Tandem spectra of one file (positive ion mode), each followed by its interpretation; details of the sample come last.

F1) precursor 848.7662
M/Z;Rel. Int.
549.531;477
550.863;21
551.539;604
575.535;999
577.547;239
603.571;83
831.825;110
The ion is C53H102NO6+. A better scan would help confirm this. RT = 1661 s

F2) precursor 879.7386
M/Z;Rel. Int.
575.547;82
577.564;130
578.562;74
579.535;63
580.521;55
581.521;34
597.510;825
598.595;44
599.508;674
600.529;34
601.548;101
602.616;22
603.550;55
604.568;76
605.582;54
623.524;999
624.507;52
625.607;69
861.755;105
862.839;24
The ion is C55H100NaO6+. A better scan would help confirm this. RT = 1659 s

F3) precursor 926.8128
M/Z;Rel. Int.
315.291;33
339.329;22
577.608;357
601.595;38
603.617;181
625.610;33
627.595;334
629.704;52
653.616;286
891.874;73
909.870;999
Best ion formula, uncertain: C59H108NO6+. RT = 1671 s

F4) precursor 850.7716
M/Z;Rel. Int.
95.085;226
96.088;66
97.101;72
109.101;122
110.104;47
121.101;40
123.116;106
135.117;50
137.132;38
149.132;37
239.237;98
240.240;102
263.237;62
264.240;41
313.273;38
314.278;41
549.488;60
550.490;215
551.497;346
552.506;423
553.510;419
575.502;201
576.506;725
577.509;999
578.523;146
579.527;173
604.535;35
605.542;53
The ion is C53H102NO6+. What was isolated is the M+2 isotope of that ion. RT = 1663 s

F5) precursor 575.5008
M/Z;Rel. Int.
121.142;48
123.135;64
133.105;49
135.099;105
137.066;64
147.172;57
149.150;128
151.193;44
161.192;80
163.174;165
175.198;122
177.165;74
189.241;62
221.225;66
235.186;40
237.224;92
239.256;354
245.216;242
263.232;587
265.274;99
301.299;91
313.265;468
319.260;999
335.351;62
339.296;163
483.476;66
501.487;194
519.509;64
Best ion formula, uncertain: C37H67O4+. Some main peaks are unassigned, so the spectrum may be mixed. RT = 1665 s

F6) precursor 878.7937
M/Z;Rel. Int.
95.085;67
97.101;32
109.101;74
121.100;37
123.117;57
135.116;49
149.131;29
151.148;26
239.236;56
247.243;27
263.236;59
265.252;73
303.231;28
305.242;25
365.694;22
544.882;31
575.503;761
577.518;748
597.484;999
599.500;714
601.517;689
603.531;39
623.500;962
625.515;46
Low-mass fragments fit 123.117 C9H15+, 109.101 C8H13+, 95.085 C7H11+. RT = 1661 s

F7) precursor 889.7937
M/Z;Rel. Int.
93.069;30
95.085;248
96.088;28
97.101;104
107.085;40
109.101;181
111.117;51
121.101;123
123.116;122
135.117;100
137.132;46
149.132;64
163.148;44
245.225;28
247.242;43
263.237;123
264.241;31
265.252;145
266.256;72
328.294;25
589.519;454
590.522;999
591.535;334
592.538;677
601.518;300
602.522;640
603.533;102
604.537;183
Best ion formula, uncertain: C55H105N2O6+. Another ion of the same compound would help confirm this. RT = 1665 s.
Assigned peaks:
95.085 = C7H11+
97.101 = C7H13+
109.101 = C8H13+
111.117 = C8H15+
121.101 = C9H13+
123.116 = C9H15+
135.117 = C10H15+
137.132 = C10H17+
149.132 = C11H17+
163.148 = C12H19+
247.242 = C18H31+
263.237 = C18H31O+
265.252 = C18H33O+
589.519 = C38H69O4+
591.535 = C38H71O4+
601.518 = C39H69O4+
603.533 = C39H71O4+

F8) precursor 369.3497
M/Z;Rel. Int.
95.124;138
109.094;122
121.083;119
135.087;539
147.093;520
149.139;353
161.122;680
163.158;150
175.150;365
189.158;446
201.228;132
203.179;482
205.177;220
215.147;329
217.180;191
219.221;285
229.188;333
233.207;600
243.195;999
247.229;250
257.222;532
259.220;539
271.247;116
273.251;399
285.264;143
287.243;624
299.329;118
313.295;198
Best ion formula, uncertain: C27H45+. A better scan would help confirm this. Some main peaks are unassigned, so the spectrum may be mixed. RT = 1669 s

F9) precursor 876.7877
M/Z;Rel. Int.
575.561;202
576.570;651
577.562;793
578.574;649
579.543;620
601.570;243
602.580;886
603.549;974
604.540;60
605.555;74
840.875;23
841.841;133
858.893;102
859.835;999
Best ion formula, uncertain: C55H104NO6+. What was isolated is the M+2 isotope of that ion. RT = 1663 s

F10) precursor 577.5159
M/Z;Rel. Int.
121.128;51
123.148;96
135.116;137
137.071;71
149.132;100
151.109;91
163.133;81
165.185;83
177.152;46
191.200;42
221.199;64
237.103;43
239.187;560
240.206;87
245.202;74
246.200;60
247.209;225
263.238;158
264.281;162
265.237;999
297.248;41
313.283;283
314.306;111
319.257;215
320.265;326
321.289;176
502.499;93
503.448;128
The ion is C37H69O4+. A better scan would help confirm this. RT = 1665 s

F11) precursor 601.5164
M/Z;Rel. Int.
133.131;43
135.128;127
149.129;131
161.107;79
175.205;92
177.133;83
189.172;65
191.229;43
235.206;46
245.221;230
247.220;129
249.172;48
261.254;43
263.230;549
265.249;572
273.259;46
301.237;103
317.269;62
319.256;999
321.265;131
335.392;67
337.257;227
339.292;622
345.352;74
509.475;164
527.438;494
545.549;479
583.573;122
Best ion formula, uncertain: C39H69O4+. Some main peaks are unassigned, so the spectrum may be mixed. RT = 1667 s

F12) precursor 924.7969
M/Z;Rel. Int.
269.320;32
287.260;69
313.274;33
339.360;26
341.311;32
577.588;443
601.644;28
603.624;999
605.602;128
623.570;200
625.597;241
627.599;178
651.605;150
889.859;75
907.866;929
Best ion formula, uncertain: C59H106NO6+. RT = 1658 s

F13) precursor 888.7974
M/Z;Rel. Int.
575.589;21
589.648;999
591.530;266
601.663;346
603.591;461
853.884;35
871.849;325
Best ion formula, uncertain: C56H106NO6+. RT = 1667 s

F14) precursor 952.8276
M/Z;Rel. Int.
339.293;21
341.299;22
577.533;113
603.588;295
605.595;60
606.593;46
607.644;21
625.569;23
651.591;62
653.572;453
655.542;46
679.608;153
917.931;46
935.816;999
Best ion formula, uncertain: C61H110NO6+. A better scan would help confirm this. RT = 1673 s

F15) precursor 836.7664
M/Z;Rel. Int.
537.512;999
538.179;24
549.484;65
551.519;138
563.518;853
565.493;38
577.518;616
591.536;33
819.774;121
Best ion formula, uncertain: C52H102NO6+. RT = 1671 s.
Assigned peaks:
577.518 = C37H69O4+

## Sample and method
Sample origin: Homo sapiens
Instrument: LTQ Velos ETD
Material: blood plasma
Method: LC-MS/MS lipidomics positive mode
Clinical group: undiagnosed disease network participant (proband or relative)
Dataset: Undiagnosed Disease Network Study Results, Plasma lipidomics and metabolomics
